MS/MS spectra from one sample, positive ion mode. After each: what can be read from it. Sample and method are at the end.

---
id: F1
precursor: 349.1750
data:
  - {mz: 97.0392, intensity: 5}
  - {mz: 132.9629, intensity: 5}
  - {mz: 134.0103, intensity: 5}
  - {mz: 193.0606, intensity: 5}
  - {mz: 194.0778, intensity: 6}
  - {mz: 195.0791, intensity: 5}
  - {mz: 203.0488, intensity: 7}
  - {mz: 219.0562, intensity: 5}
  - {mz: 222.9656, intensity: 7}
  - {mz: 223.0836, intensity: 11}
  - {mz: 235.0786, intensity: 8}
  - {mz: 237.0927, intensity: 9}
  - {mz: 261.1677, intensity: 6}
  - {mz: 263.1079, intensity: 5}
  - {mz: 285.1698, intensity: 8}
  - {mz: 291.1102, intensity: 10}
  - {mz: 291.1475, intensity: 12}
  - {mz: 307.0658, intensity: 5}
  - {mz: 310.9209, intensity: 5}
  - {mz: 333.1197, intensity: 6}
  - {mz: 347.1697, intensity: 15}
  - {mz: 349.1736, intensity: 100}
No annotation. Observed at 616 s.

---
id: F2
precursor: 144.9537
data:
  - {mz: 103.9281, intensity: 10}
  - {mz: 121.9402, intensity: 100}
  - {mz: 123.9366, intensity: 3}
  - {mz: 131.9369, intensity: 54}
Reads as inorganic or metal-containing ion. Confidence 0.80. Observed at 519 s.

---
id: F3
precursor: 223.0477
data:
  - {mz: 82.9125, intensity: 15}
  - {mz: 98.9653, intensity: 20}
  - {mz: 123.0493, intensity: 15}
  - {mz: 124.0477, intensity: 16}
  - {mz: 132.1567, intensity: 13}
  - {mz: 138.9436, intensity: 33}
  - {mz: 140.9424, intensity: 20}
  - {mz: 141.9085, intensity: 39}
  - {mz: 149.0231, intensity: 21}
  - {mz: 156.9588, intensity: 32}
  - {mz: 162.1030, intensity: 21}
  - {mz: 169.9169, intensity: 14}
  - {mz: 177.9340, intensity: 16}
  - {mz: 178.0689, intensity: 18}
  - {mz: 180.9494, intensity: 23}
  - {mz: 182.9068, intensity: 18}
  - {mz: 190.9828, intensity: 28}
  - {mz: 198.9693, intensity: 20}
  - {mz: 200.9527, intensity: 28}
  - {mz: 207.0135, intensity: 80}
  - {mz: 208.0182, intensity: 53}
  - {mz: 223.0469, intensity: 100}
Reads as inorganic or metal-containing ion. Confidence 0.65. Observed at 478 s.

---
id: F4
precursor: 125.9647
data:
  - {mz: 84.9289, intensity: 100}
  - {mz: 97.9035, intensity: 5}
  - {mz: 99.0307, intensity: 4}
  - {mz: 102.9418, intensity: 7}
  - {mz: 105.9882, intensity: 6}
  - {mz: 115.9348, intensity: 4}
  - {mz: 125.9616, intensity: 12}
Reads as inorganic or metal-containing ion. Confidence 0.80. Observed at 191 s.

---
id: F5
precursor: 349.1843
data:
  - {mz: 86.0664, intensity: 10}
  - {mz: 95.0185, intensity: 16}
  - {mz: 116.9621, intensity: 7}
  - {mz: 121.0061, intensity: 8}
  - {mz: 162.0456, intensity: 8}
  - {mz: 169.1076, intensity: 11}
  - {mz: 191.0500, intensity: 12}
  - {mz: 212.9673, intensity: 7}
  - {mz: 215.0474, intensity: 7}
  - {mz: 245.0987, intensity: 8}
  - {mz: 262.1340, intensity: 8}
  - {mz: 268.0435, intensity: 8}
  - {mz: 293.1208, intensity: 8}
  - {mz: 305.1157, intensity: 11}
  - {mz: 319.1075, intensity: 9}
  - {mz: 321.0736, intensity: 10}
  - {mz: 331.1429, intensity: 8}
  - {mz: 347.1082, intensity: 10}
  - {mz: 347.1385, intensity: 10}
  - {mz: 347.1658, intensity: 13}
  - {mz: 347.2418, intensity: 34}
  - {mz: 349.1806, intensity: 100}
Mass differences fit C4H8 to 293.1208. Observed at 559 s.

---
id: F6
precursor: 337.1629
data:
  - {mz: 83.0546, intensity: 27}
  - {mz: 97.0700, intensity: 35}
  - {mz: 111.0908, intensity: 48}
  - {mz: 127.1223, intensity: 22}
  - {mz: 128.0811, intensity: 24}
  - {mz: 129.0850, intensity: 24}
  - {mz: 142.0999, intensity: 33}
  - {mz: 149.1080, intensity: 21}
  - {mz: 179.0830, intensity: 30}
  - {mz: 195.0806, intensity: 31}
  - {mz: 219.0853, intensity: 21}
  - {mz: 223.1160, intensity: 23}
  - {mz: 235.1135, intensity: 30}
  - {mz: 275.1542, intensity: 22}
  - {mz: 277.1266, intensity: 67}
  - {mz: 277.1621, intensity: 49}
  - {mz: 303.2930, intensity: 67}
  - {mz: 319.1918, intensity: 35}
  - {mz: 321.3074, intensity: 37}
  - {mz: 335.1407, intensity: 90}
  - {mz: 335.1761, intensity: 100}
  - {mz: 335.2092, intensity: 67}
No confident match or formula. Observed at 605 s.

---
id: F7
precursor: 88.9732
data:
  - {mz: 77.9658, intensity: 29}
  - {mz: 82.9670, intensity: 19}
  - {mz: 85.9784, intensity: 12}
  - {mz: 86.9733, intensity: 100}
Reads as inorganic or metal-containing ion. Confidence 0.80. Observed at 414 s.

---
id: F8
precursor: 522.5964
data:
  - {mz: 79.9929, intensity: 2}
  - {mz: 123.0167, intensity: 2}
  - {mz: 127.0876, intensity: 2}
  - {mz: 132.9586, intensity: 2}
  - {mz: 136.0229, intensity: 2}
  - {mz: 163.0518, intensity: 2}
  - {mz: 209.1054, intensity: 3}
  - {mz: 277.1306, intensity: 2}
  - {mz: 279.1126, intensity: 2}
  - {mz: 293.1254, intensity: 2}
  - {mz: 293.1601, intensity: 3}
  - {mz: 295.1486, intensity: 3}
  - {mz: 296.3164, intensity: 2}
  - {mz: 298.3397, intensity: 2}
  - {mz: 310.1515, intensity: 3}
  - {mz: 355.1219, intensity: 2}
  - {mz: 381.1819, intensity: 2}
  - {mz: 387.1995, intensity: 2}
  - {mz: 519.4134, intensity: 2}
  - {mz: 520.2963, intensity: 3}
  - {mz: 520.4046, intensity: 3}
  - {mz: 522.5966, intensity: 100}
Best ion formula, uncertain: C36H76N+. A better scan would help confirm this. Observed at 548 s.

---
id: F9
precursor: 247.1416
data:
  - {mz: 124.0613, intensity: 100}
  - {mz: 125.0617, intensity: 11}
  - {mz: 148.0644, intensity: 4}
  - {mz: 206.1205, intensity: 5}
Formula candidates: C9H19N4O4+ (48% of fragment height). Observed at 523 s.

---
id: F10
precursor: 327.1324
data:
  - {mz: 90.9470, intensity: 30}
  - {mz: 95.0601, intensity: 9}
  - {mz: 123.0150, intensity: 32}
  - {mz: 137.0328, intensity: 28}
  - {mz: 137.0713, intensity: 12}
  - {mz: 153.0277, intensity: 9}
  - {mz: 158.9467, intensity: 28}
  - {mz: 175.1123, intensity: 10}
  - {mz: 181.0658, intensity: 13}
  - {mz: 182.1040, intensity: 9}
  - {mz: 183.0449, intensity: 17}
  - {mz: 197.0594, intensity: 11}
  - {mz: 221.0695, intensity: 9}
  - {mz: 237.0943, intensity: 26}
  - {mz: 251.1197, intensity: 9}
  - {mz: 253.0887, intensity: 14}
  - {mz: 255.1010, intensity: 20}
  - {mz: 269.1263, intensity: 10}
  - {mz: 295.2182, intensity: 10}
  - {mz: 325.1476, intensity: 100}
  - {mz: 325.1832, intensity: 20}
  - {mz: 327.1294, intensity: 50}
Not annotated. Observed at 605 s.

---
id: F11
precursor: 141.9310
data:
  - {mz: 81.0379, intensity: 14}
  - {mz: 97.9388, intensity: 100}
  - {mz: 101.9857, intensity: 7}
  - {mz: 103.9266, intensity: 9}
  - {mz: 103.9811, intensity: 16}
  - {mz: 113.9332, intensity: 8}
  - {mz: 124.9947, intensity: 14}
Reads as inorganic or metal-containing ion. Confidence 0.65. Observed at 160 s.

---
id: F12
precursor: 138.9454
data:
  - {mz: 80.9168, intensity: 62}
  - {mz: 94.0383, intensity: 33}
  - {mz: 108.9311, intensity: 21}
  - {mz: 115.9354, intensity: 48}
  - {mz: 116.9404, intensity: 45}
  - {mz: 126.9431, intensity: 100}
Reads as inorganic or metal-containing ion. Confidence 0.65. Observed at 482 s.

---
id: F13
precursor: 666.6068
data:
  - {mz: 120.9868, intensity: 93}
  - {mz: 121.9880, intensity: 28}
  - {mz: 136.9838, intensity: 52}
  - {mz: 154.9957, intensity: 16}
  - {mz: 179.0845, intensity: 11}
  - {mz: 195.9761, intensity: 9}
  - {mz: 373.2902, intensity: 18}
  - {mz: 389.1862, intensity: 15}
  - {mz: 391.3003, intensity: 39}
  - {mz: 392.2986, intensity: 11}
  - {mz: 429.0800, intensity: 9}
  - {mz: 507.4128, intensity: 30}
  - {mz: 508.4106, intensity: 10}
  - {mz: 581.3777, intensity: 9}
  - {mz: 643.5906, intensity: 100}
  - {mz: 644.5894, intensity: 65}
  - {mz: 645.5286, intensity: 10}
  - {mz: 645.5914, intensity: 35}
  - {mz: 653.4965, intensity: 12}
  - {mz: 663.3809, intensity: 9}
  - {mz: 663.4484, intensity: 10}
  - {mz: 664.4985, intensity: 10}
Best ion formula, uncertain: C41H80NO5+. Some main peaks are unassigned, so the spectrum may be mixed. Observed at 522 s.

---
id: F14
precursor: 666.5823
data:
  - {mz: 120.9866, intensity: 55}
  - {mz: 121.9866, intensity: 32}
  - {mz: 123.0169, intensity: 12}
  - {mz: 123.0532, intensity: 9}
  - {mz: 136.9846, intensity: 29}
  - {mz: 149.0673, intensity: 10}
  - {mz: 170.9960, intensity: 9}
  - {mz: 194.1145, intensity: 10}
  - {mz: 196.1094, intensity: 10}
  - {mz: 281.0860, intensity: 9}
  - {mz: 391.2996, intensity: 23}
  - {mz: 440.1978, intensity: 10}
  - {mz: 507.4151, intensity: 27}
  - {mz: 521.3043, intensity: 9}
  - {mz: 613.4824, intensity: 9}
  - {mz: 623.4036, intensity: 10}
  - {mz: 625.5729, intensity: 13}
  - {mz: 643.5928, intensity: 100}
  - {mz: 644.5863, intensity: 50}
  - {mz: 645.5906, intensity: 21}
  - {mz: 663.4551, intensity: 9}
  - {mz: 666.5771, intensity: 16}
Best ion formula, uncertain: C39H76N3O5+. This ion alone may not settle the call. Observed at 501 s.

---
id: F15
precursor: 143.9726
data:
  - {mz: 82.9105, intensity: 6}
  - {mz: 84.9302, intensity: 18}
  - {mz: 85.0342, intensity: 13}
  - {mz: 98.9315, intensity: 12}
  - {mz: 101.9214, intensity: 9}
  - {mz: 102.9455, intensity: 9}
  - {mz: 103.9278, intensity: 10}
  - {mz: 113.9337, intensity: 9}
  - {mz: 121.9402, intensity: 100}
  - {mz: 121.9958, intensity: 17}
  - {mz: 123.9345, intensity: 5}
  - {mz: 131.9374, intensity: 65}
Reads as inorganic or metal-containing ion. Confidence 0.65. Observed at 427 s.

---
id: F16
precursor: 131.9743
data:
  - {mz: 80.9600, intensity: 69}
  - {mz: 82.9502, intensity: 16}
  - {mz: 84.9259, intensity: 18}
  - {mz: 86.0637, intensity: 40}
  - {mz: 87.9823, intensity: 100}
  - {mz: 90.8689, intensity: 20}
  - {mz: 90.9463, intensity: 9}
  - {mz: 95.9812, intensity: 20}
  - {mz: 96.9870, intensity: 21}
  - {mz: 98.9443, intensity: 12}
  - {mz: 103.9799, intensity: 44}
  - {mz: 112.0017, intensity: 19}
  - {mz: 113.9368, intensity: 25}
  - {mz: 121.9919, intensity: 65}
Reads as inorganic or metal-containing ion. Confidence 0.65. Observed at 147 s.

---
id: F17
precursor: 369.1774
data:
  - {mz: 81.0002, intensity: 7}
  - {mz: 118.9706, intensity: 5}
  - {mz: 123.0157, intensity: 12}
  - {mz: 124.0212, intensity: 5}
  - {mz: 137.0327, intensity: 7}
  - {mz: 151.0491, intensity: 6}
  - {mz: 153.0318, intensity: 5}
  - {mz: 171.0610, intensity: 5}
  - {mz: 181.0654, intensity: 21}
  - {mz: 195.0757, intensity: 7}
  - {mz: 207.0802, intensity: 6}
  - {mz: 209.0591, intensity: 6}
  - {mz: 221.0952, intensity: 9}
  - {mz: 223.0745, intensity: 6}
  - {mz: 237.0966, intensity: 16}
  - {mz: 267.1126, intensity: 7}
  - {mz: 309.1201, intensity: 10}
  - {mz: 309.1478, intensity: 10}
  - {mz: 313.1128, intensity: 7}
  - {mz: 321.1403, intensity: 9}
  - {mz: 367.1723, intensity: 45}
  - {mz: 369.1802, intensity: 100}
Mass differences fit C4H8 to 313.1128. Observed at 552 s.

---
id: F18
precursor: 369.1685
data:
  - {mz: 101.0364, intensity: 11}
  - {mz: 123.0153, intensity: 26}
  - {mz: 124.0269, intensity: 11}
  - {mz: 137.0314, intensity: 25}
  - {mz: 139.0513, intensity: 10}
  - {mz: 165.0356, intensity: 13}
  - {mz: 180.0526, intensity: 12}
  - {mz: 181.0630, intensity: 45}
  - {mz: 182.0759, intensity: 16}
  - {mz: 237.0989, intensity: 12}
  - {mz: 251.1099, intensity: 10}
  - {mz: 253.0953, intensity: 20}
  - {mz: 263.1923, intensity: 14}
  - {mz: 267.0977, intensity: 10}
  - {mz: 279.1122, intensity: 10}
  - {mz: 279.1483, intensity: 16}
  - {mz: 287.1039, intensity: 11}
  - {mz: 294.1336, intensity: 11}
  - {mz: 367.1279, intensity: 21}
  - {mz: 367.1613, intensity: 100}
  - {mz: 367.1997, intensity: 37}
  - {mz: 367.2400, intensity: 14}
Mass differences fit C2H5NO2 to 294.1336. Observed at 606 s.

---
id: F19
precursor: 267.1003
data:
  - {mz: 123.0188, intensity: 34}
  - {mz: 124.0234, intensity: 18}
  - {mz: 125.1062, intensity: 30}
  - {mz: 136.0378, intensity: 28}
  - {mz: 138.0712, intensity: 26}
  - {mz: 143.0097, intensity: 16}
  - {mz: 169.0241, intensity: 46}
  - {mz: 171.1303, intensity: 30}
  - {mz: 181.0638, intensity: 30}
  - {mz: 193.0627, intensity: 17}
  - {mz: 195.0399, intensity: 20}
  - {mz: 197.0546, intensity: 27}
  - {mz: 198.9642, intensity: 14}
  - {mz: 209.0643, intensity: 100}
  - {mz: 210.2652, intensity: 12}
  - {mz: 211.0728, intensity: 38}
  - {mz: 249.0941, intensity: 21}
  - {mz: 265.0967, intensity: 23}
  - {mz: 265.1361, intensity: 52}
Unassigned. Observed at 625 s.

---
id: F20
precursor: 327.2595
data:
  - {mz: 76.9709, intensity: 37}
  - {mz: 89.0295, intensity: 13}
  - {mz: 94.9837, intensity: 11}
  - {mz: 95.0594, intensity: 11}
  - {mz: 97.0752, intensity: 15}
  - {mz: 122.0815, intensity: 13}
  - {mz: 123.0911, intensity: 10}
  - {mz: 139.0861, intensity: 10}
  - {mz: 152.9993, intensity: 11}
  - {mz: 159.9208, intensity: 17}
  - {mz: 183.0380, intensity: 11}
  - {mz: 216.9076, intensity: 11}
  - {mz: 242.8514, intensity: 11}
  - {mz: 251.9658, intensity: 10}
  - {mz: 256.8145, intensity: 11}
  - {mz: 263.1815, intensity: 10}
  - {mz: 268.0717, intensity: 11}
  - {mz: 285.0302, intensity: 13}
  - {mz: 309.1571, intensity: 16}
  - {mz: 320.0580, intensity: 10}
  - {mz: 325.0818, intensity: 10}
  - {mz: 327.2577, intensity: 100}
Unknown. Observed at 379 s.

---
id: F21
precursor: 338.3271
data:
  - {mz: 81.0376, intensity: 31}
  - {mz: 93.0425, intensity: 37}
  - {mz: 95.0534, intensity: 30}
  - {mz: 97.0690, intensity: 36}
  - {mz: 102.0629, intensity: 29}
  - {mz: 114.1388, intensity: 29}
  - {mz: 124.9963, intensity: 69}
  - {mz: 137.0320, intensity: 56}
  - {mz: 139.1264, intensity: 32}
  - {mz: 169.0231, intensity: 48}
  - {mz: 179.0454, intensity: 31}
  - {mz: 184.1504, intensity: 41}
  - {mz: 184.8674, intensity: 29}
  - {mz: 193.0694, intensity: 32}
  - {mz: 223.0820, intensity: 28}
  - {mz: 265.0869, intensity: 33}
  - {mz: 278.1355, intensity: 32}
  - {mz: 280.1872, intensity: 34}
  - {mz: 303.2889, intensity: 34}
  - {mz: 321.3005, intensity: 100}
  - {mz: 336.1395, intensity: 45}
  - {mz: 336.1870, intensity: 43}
Mass differences fit H2O + NH3 to 303.2889. Observed at 626 s.

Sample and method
MS platform: maXis
Run type: blank
Project: 20200205 FecalKit LCMS Evaluation
Tags: fecal, swabs
